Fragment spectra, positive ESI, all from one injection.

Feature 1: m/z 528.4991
(81.070 39); (95.085 49) = C7H11+; (109.103 42); (226.254 115) = C15H32N+; (238.254 576) = C16H32N+
(239.257 85); (256.264 659) = C16H34NO+; (257.269 119); (272.258 149) = C16H34NO2+; (492.479 144) = C32H62NO2+
(493.476 49); (510.489 999) = C32H64NO3+; (511.492 306); (512.496 55)
Result: Tentatively the lipid Cer 32:0;O3 (C32H65NO4, [M+H]+). Estimated probability 0.54. Elutes at 8.9 min.

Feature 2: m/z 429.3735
(137.096 53) = C9H13O+; (149.096 129) = C10H13O+; (151.076 47) = C9H11O2+; (163.112 182) = C11H15O+; (165.091 999) = C10H13O2+
(166.094 126); (167.070 103); (175.112 66) = C12H15O+; (177.091 186) = C11H13O2+; (191.107 164) = C12H15O2+
(205.122 163) = C13H17O2+; (219.138 97) = C14H19O2+; (233.154 47) = C15H21O2+; (429.372 133) = C29H49O2+ precursor
Result: Ion formula probably C29H49O2+. Estimated probability 0.58. Elutes at 8.9 min.
Ranked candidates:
- 0.30 Cc1c(C)c2c(c(C)c1O)C=CC(C)(CCCC(C)CCCC(C)CCCC(C)C)O2 as [M+H]+
- 0.07 Tocopherylquinone, CC1=C(C)C(=O)C(CCC(C)(O)CCCC(C)CCCC(C)CCCC(C)C)=C(C)C1=O as [M+H-H2O]+
- 0.63 not listed

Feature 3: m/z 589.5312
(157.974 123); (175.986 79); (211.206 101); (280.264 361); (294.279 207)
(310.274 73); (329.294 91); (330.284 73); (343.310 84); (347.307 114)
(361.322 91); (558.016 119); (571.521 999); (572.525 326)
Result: Mass differences fit H2O to 571.521. Formula: undetermined. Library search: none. Elutes at 8.9 min.

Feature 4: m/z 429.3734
(137.096 52) = C9H13O+; (149.096 113) = C10H13O+; (151.075 64) = C9H11O2+; (163.112 135) = C11H15O+; (165.091 999) = C10H13O2+
(166.094 117); (167.070 159); (175.112 64) = C12H15O+; (177.091 171) = C11H13O2+; (191.107 139) = C12H15O2+
(205.122 152) = C13H17O2+; (219.138 75) = C14H19O2+; (233.153 46) = C15H21O2+; (429.372 110) = C29H49O2+ precursor
Result: Ion formula probably C29H49O2+. Estimated probability 0.58. Elutes at 9.0 min.
Ranked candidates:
- 0.30 Cc1c(C)c2c(c(C)c1O)C=CC(C)(CCCC(C)CCCC(C)CCCC(C)C)O2 as [M+H]+
- 0.07 Tocopherylquinone, CC1=C(C)C(=O)C(CCC(C)(O)CCCC(C)CCCC(C)CCCC(C)C)=C(C)C1=O as [M+H-H2O]+
- 0.63 not listed

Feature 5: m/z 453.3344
(187.037 999) = C9H8NaO3+; (188.040 112); (205.047 36); (453.334 108) = C28H46NaO3+ precursor
Result: Ion formula probably C28H46NaO3+. Estimated probability 0.58. Elutes at 9.0 min.
Ranked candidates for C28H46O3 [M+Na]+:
- 0.11 Cc1c(O)cc2c(c1C=O)OC(C)(CCCC(C)CCCC(C)CCCC(C)C)CC2
- 0.10 Cc1cc(O)c(C=O)c2c1OC(C)(CCCC(C)CCCC(C)CCCC(C)C)CC2
- 0.06 CC(=O)c1c(O)ccc2c1OC(C)(CCCC(C)CCCC(C)CCCC(C)C)CC2
- 0.04 CC(=O)c1cc2c(cc1O)OC(C)(CCCC(C)CCCC(C)CCCC(C)C)CC2
- 0.69 not listed

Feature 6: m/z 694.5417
(135.117 109) = C10H15+; (149.135 104); (158.082 186) = C7H12NO3+; (161.132 218) = C12H17+; (175.149 144) = C13H19+
(201.164 165) = C15H21+; (215.180 154) = C16H23+; (321.259 358); (339.269 713) = C24H35O+; (340.270 182)
(414.301 999) = C26H40NO3+; (415.304 329); (552.535 647); (553.538 235)
Result: Tentatively CCCCCC=CCC=CCCCCCCCC(=O)OC1CCC2(C)C(CCC3C2CC(O)C2(C)C(C(C)CCC(=O)NCC(=O)O)CCC32)C1 or a related isomer (C44H73NO6, [M+H-H2O]+). Estimated probability 0.54. Elutes at 9.0 min.
Ranked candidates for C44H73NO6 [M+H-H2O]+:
- 0.54 CCCCCC=CCC=CCCCCCCCC(=O)OC1CCC2(C)C(CCC3C2CC(O)C2(C)C(C(C)CCC(=O)NCC(=O)O)CCC32)C1
- 0.46 not listed

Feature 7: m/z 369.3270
(174.116 17); (186.116 47); (187.123 647) = C12H15N2+; (188.126 80); (199.122 30)
(200.130 37); (213.139 30) = C14H17N2+; (354.304 84) = C24H38N2+•; (355.305 15); (369.327 999) = C25H41N2+ precursor
Result: Ion formula probably C25H41N2+. Estimated probability 0.80. Elutes at 9.0 min.

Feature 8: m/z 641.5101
(106.050 312) = C3H8NO3+; (145.061 491) = C5H9N2O3+; (237.222 999) = C16H29O+; (238.226 195); (266.249 385) = C17H32NO+
(267.248 94); (294.242 538); (295.246 134); (312.254 223) = C18H34NO3+; (381.275 339) = C21H37N2O4+
(399.288 282); (603.435 330); (604.439 175); (605.450 231)
Result: Likely formula C36H68N2O7 ([M+H]+, ion C36H69N2O7+). Class: Carboxylic acids and derivatives. Estimated probability 0.96. Elutes at 9.1 min.
Ranked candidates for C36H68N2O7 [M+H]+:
- 0.21 Topostin D (D640), CCCCCCCCCCCCCC(CC(=O)NCC(=O)NC(CO)C(=O)O)OC(=O)CCCCCCCCCCCC(C)C
- 0.20 CC(C)CCCCCCCCCCCC(=O)OC(CCCCCCCCCCC(C)C)CC(=O)NCC(=O)NC(CO)C(=O)O
- 0.13 NAGlySer 15:0/16:0, CCCCCCCCCCCCCCC(=O)OC(CCCCCCCC)CCCCCCC(=O)NCC(=O)NC(CO)C(=O)O
- 0.46 not listed

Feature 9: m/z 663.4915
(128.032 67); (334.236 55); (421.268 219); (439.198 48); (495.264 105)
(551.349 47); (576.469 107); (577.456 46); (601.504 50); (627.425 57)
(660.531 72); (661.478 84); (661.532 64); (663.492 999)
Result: Composition C36H68N2NaO7+; not identified further. This scan alone may not settle the call. Elutes at 9.1 min.

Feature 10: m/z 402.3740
(95.086 74) = C7H11+; (107.086 45) = C8H11+; (109.102 74) = C8H13+; (121.102 62) = C9H13+; (123.117 55) = C9H15+
(133.101 44) = C10H13+; (135.117 103) = C10H15+; (147.117 123) = C11H15+; (149.132 81) = C11H17+; (161.133 120) = C12H17+
(175.148 49) = C13H19+; (201.164 46) = C15H21+; (369.352 151); (402.373 999) = C27H48NO+ precursor
Result: Likely formula C27H47NO ([M+H]+, ion C27H48NO+). Class: Steroids and steroid derivatives. Estimated probability 0.82. Elutes at 9.1 min.
Ranked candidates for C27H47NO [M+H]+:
- 0.28 CC(C)CCCC(C)C1CCC2C3CC=C4CC(NO)CCC4(C)C3CCC12C
- 0.06 CNC(C)CCCC(C)C1CCC2C3CC=C4CC(O)CCC4(C)C3CCC12C
- 0.05 CC(C)CCCC(C)C1CCC2C3CC=C4CC(ON)CCC4(C)C3CCC12C
- 0.04 CC(C)CCCC(C)C1CCC2C3CC(=NO)C4CCCCC4(C)C3CCC12C
- 0.57 not listed

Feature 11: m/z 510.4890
(95.086 291) = C7H11+; (109.102 275) = C8H13+; (123.117 198) = C9H15+; (137.132 144) = C10H17+; (242.248 508) = C15H32NO+
(252.269 426) = C17H34N+; (270.279 676) = C17H36NO+; (457.440 285) = C32H57O+; (475.451 550) = C32H59O2+; (476.455 170)
(492.477 636) = C32H62NO2+; (493.481 236); (494.493 999); (495.498 223)
Result: Composition C32H64NO3+; not identified further. Class: Sphingolipids. Estimated probability 0.99. Elutes at 9.1 min.

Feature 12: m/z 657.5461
(81.070 153) = C6H9+; (135.117 205) = C10H15+; (147.116 178) = C11H15+; (149.133 200) = C11H17+; (161.134 256)
(163.147 162) = C12H19+; (175.149 186) = C13H19+; (195.138 118) = C12H19O2+; (221.155 123) = C14H21O2+; (245.227 197) = C18H29+
(355.262 142) = C24H35O2+; (357.279 999) = C24H37O2+; (358.282 272); (359.295 375) = C24H39O2+
Result: Ion formula probably C42H73O5+. Class: Steroids and steroid derivatives. Estimated probability 0.76. Elutes at 9.1 min.
Ranked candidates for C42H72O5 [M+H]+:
- 0.11 CCCCCCCCC=CCCCCCCCC(=O)OC1CCC2(C)C(C1)CC(O)C1C2CCC2(C)C(C(C)CCC(=O)O)CCC12 (in silico)
- 0.05 CCCCCCCCC=CCCCCCCCC(=O)OC1CC2CC(O)CCC2(C)C2CCC3(C)C(C(C)CCC(=O)O)CCC3C12
- 0.84 not listed

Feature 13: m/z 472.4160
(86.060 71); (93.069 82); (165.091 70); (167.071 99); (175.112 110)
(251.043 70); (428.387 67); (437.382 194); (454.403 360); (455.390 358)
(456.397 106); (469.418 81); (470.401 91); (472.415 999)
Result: Ion formula probably C31H54NO2+. Elutes at 9.1 min.

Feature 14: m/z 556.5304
(252.269 152) = C17H34N+; (254.249 119) = C16H32NO+; (254.284 74) = C17H36N+; (266.285 350) = C18H36N+; (267.287 78)
(270.280 293) = C17H36NO+; (284.295 669) = C18H38NO+; (285.299 162); (326.306 87) = C20H40NO2+; (520.508 420) = C34H66NO2+
(521.513 170); (538.520 999) = C34H68NO3+; (539.521 434); (556.529 84) = C34H70NO4+ precursor
Result: Probably Cer 34:0;O3, C34H69NO4, as [M+H]+. Estimated probability 0.86. Elutes at 9.1 min.

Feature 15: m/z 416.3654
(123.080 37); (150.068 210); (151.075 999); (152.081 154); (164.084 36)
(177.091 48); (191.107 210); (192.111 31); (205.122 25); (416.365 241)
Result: By mass alone: 151.075 C9H11O2+. Formula candidates: C24H51NO2P+ (score 0.10, explains 76%). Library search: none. Elutes at 9.2 min.

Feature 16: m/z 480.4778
(81.070 199) = C6H9+; (95.086 280) = C7H11+; (97.101 103) = C7H13+; (109.101 298) = C8H13+; (238.253 999) = C16H32N+
(239.257 216); (242.249 570); (243.253 105); (256.264 537) = C16H34NO+; (462.406 81)
(462.467 326) = C31H60NO+; (463.470 126); (477.398 83); (480.473 123) = C31H62NO2+ precursor
Result: Tentatively the lipid Cer 31:0;O2 (C31H63NO3, [M+H-H2O]+). Estimated probability 0.59. Elutes at 9.2 min.

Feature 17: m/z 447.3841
(107.085 56) = C8H11+; (135.080 313) = C9H11O+; (139.075 52) = C8H11O2+; (163.076 376) = C10H11O2+; (164.078 63)
(165.091 999) = C10H13O2+; (166.095 93); (177.091 55) = C11H13O2+; (181.087 71) = C10H13O3+; (191.107 47) = C12H15O2+
(205.123 67) = C13H17O2+; (429.372 115); (430.373 60); (447.382 46) = C29H51O3+ precursor
Result: Likely formula C29H50O3 ([M+H]+, ion C29H51O3+). Class: Prenol lipids. Estimated probability 0.85. Elutes at 9.3 min.
Ranked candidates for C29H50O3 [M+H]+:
- 0.50 Tocopherylquinone, CC1=C(C)C(=O)C(CCC(C)(O)CCCC(C)CCCC(C)CCCC(C)C)=C(C)C1=O
- 0.06 CC1=C(C)C(=O)C2(CCC(C)CCCC(C)CCCC(C)CCCC(C)C)OC2(C)C1=O
- 0.06 CC1=C(C)C2=C(CCC(C)(CCCC(C)CCCC(C)CCCC(C)C)O2)C(C)(O)C1=O
- 0.05 Cc1c(O)c(C)c2c(c1CO)OC(C)(CCCC(C)CCCC(C)CCCC(C)C)CC2
- 0.04 CC1=C(C)C(C)(O)C(=O)C2=C1OC(C)(CCCC(C)CCCC(C)CCCC(C)C)CC2
- 0.29 not listed

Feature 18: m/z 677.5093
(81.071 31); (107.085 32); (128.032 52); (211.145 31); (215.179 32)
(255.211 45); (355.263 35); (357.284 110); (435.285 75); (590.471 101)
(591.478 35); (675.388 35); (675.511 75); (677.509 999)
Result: Composition C37H70N2NaO7+; not identified further. This scan alone may not settle the call. Elutes at 9.3 min.

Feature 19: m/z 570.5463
(95.085 73) = C7H11+; (254.284 93) = C17H36N+; (266.285 503) = C18H36N+; (267.288 113); (268.265 146) = C17H34NO+
(284.295 844) = C18H38NO+; (285.299 171); (302.307 80); (326.307 76); (534.525 388) = C35H68NO2+
(535.528 170); (552.535 999) = C35H70NO3+; (553.540 461); (570.545 103) = C35H72NO4+ precursor
Result: Tentatively the lipid Cer 35:0;O3 (C35H71NO4, [M+H]+). Estimated probability 0.52. Elutes at 9.4 min.

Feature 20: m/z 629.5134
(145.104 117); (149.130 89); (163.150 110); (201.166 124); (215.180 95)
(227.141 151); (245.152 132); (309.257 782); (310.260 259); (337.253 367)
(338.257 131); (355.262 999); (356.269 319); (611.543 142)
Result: Formula: undetermined. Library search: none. Elutes at 9.4 min.

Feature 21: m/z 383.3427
(174.116 36); (186.115 46); (187.123 604) = C12H15N2+; (188.127 72); (197.108 13)
(199.123 33) = C13H15N2+; (200.130 28); (211.123 43); (212.129 13); (213.138 32) = C14H17N2+
(368.318 73) = C25H40N2+•; (369.324 21); (381.327 190); (383.342 999) = C26H43N2+ precursor
Result: Ion formula probably C26H43N2+. Estimated probability 0.84. Elutes at 9.4 min.

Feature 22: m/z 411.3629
(83.086 161) = C6H11+; (95.085 186) = C7H11+; (97.066 155); (107.086 140) = C8H11+; (123.118 157)
(135.117 156) = C10H15+; (149.134 196) = C11H17+; (161.096 177) = C11H13O+; (163.111 132); (163.149 202) = C12H19+
(175.111 130) = C12H15O+; (177.163 140) = C13H21+; (231.212 444) = C17H27+; (411.363 999) = C29H47O+ precursor
Result: Ion formula probably C29H47O+. Estimated probability 0.82. Elutes at 9.4 min.

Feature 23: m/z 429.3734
(109.101 32); (137.096 49) = C9H13O+; (149.096 106) = C10H13O+; (163.112 128) = C11H15O+; (164.083 98)
(165.091 999) = C10H13O2+; (166.095 106); (175.112 46) = C12H15O+; (177.091 145) = C11H13O2+; (191.107 136) = C12H15O2+
(205.123 147) = C13H17O2+; (219.138 70) = C14H19O2+; (233.154 36); (429.373 94) = C29H49O2+ precursor
Result: Likely formula C29H48O2 ([M+H]+, ion C29H49O2+). Class: Prenol lipids. Estimated probability 0.74. Elutes at 9.5 min.
Ranked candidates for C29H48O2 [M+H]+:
- 0.30 C=C(C)CCCC(C)CCCC(C)CCCC1(C)CCc2c(C)c(O)c(C)c(C)c2O1
- 0.03 C=C(C)C(CCC(C)CCCC(C)C)CCC1(C)CCc2c(C)c(O)c(C)c(C)c2O1
- 0.67 not listed

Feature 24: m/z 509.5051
(226.217 304) = C14H28NO+; (253.264 158) = C16H33N2+; (254.248 971) = C16H32NO+; (255.252 163); (256.259 49)
(271.274 170) = C16H35N2O+; (281.296 153) = C18H37N2+; (282.280 999) = C18H36NO+; (283.283 202); (299.305 148) = C18H39N2O+
(310.311 254) = C20H40NO+; (311.315 47); (327.338 70) = C20H43N2O+; (509.507 44) = C32H65N2O2+ precursor
Result: Tentatively N-[2-(tetradecanoylamino)ethyl]hexadecanamide, CCCCCCCCCCCCCCCC(=O)NCCNC(=O)CCCCCCCCCCCCC or a related isomer (C32H64N2O2, [M+H]+). Class: Fatty Acyls. Estimated probability 0.50. Elutes at 9.5 min.
Ranked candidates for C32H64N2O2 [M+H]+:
- 0.50 N-[2-(tetradecanoylamino)ethyl]hexadecanamide, CCCCCCCCCCCCCCCC(=O)NCCNC(=O)CCCCCCCCCCCCC
- 0.50 not listed

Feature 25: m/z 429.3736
(137.097 45); (149.097 104) = C10H13O+; (163.112 134) = C11H15O+; (164.083 119) = C10H12O2+•; (165.091 999) = C10H13O2+
(166.094 85); (173.132 38); (177.092 119) = C11H13O2+; (187.112 50) = C13H15O+; (191.108 82)
(201.127 34); (205.122 151) = C13H17O2+; (219.138 76) = C14H19O2+; (429.372 110) = C29H49O2+ precursor
Result: Likely formula C29H48O2 ([M+H]+, ion C29H49O2+). Class: Prenol lipids. Estimated probability 0.73. Elutes at 9.5 min.
Ranked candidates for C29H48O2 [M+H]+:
- 0.30 C=C(C)CCCC(C)CCCC(C)CCCC1(C)CCc2c(C)c(O)c(C)c(C)c2O1
- 0.03 C=C(C)C(CCC(C)CCCC(C)C)CCC1(C)CCc2c(C)c(O)c(C)c(C)c2O1
- 0.67 not listed

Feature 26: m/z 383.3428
(172.100 13); (173.108 77) = C11H13N2+; (174.115 30); (186.116 46); (187.123 532) = C12H15N2+
(188.127 70); (199.123 29) = C13H15N2+; (200.131 29); (213.139 32) = C14H17N2+; (368.319 66) = C25H40N2+•
(369.323 17); (383.343 999) = C26H43N2+ precursor
Result: Ion formula probably C26H43N2+. Estimated probability 0.82. Elutes at 9.5 min.

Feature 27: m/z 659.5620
(121.102 125) = C9H13+; (135.117 263) = C10H15+; (149.133 337) = C11H17+; (163.149 208) = C12H19+; (177.164 158) = C13H21+
(195.138 216) = C12H19O2+; (247.242 318) = C18H31+; (249.184 152) = C16H25O2+; (265.253 426) = C18H33O+; (283.263 282) = C18H35O2+
(323.274 173) = C24H35+; (341.284 134) = C24H37O+; (359.295 999) = C24H39O2+; (360.298 264)
Result: Likely formula C42H74O5 ([M+H]+, ion C42H75O5+). Class: Steroids and steroid derivatives. Estimated probability 0.86. Elutes at 9.5 min.

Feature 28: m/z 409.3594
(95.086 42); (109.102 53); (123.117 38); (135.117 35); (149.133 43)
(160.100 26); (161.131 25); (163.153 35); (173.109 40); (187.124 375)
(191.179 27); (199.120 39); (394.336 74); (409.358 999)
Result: By mass alone: 149.133 C11H17+, 135.117 C10H15+, 123.117 C9H15+, 109.102 C8H13+. Formula: undetermined. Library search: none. Elutes at 9.5 min.

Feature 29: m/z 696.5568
(147.117 60) = C11H15+; (149.133 90) = C11H17+; (158.081 70) = C7H12NO3+; (163.151 57); (177.128 55) = C12H17O+
(187.148 60) = C14H19+; (191.143 72) = C13H19O+; (229.193 59); (323.274 289) = C24H35+; (324.278 92)
(341.285 414) = C24H37O+; (342.287 174); (416.317 999) = C26H42NO3+; (417.321 360)
Result: Likely CCCCCC=CCC=CCCCCCCCC(=O)OC1CCC2(C)C(CCC3C2CCC2(C)C(C(C)CCC(=O)NCC(=O)O)CCC32)C1 or a close isomer (C44H73NO5, [M+H]+). Class: Steroids and steroid derivatives. Estimated probability 0.71. Elutes at 9.7 min.
Ranked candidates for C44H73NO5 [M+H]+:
- 0.71 CCCCCC=CCC=CCCCCCCCC(=O)OC1CCC2(C)C(CCC3C2CCC2(C)C(C(C)CCC(=O)NCC(=O)O)CCC32)C1
- 0.29 not listed
